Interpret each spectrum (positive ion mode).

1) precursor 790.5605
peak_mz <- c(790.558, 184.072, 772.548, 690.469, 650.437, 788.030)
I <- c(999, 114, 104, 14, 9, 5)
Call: Best ion formula, uncertain: C42H81NO10P+. Likely class: Glycerophospholipids. Retention 216 s.
Peaks: 184.072: C9H12O4+• | 650.437: C33H65NO9P+ loss of C9H16O | 690.469: C36H69NO9P+ loss of C6H12O | 772.548: C42H79NO9P+ loss of H2O | 790.558: precursor

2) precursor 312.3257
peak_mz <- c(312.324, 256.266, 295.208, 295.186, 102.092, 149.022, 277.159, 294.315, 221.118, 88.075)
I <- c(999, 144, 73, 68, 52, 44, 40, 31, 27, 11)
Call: C20H42NO+; most likely C20H41NO as [M+H]+. No structure assigned. Retention 224 s.

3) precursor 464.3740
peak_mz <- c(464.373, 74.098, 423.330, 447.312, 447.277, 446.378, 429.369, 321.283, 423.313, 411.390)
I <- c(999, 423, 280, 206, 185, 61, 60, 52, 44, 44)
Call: Best ion formula, uncertain: C28H50NO4+. This scan alone may not settle the call. Retention 225 s.

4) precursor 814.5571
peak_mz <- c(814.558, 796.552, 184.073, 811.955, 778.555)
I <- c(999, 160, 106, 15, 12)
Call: C44H81NO10P+; most likely C44H80NO10P as [M+H]+. No structure assigned. Likely class: Glycerophospholipids. Retention 228 s.
Peaks: 184.073: C5H15NO4P+ | 796.552: C44H79NO9P+ loss of H2O | 814.558: precursor

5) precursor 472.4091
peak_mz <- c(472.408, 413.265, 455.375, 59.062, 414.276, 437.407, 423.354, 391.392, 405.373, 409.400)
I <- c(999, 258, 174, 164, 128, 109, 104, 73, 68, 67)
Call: Unknown. Retention 233 s.

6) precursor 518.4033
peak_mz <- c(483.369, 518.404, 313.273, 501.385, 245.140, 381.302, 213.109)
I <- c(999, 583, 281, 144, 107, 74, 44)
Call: Best ion formula, uncertain: C28H56NO7+. Retention 233 s.
Peaks: 245.140: C12H21O5+ | 313.273: C19H37O3+ | 483.369: C28H51O6+ loss of H2O + NH3 | 518.404: precursor

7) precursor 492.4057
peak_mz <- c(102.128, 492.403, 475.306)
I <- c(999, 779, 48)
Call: Best ion formula, uncertain: C30H54NO4+. Retention 235 s.

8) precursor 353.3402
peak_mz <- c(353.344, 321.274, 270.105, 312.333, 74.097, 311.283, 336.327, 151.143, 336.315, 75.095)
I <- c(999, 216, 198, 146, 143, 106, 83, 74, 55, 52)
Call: Losses from the precursor: NH3 to 336.315. Fragments with one fitting formula: 74.097 C4H12N+. Retention 237 s.

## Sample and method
Run type: pooled QC
Method: positive mode QTOF lipidomics
Title: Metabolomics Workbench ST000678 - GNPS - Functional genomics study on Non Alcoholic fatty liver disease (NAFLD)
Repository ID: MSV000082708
